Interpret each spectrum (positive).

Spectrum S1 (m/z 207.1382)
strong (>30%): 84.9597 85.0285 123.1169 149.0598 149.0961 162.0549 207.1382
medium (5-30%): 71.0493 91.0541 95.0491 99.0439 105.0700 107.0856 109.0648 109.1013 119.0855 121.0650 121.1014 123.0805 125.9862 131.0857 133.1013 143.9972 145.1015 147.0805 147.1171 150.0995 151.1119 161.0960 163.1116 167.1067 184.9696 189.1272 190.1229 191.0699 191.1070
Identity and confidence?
Ion C13H19O2+, likely [M+H]+ of C13H18O2; structure open. Estimated probability 0.85. Retention 139 s.
Peak formulas, by exact mass: 207.1382: C13H19O2+ precursor; 191.1070: C12H15O2+ (CH4 lost); 189.1272: C13H17O+ (H2O lost); 167.1067: C10H15O2+ (C3H4 lost); 163.1116: C11H15O+ (C2H4O lost); 161.0960: C11H13O+ (C2H6O lost); 151.1119: C10H15O+ (C3H4O lost); 149.0961: C10H13O+ (C3H6O lost); 149.0598: C9H9O2+ (C4H10 lost); 147.1171: C11H15+ (C2H4O2 lost); 147.0805: C10H11O+ (C3H8O lost); 145.1015: C11H13+ (C2H6O2 lost); 133.1013: C10H13+ (C3H6O2 lost); 131.0857: C10H11+ (C3H8O2 lost); 123.1169: C9H15+ (C4H4O2 lost); 123.0805: C8H11O+ (C5H8O lost); 121.1014: C9H13+ (C4H6O2 lost); 121.0650: C8H9O+ (C5H10O lost); 119.0855: C9H11+ (C4H8O2 lost); 109.1013: C8H13+ (C5H6O2 lost); 109.0648: C7H9O+ (C6H10O lost); 107.0856: C8H11+ (C5H8O2 lost); 105.0700: C8H9+ (C5H10O2 lost); 99.0439: C5H7O2+ (C8H12 lost); 95.0491: C6H7O+ (C7H12O lost); 91.0541: C7H7+ (C6H12O2 lost); 85.0285: C4H5O2+ (C9H14 lost); 71.0493: C4H7O+ (C9H12O lost)

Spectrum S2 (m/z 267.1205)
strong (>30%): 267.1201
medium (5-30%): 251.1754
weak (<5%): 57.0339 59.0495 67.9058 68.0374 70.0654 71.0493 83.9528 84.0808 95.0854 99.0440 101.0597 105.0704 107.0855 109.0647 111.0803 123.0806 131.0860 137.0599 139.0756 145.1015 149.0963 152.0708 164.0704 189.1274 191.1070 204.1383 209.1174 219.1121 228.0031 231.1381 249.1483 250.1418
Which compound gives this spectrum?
Fragments with one fitting formula: 139.0756 C8H11O2+, 131.0860 C10H11+, 123.0806 C8H11O+, 111.0803 C7H11O+, 109.0647 C7H9O+, 107.0855 C8H11+, 105.0704 C8H9+, 101.0597 C5H9O2+, 99.0440 C5H7O2+, 95.0854 C7H11+, 84.0808 C5H10N+, 71.0493 C4H7O+, 70.0654 C4H8N+, 59.0495 C3H7O+, 57.0339 C3H5O+. Retention 139 s.

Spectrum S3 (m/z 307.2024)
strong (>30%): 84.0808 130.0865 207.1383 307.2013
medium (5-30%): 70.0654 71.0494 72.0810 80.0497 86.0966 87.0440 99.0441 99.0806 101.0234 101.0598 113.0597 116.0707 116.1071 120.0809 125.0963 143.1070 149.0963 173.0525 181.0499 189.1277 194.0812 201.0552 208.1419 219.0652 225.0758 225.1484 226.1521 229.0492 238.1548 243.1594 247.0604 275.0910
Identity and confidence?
Ion formula probably C17H27N2O3+. This spectrum alone may not be enough to confirm it. Estimated probability 0.57. Retention 140 s.
Peak formulas, by exact mass: 307.2013: C17H27N2O3+ precursor; 225.1484: C13H21O3+ (C4H6N2 lost); 207.1383: C13H19O2+ (C4H8N2O lost); 194.0812: C10H12NO3+ (C7H15N lost); 189.1277: C13H17O+ (C4H10N2O2 lost); 149.0963: C10H13O+ (C7H14N2O2 lost); 143.1070: C8H15O2+ (C9H12N2O lost); 130.0865: C6H12NO2+ (C11H15NO lost); 125.0963: C8H13O+ (C9H14N2O2 lost); 120.0809: C8H10N+ (C9H17NO3 lost); 116.1071: C6H14NO+ (C11H13NO2 lost); 116.0707: C5H10NO2+ (C12H17NO lost); 113.0597: C6H9O2+ (C11H18N2O lost); 101.0598: C5H9O2+; 101.0234: C4H5O3+; 99.0806: C6H11O+; 99.0441: C5H7O2+; 87.0440: C4H7O2+; 86.0966: C5H12N+; 84.0808: C5H10N+; 80.0497: C5H6N+; 72.0810: C4H10N+; 71.0494: C4H7O+; 70.0654: C4H8N+

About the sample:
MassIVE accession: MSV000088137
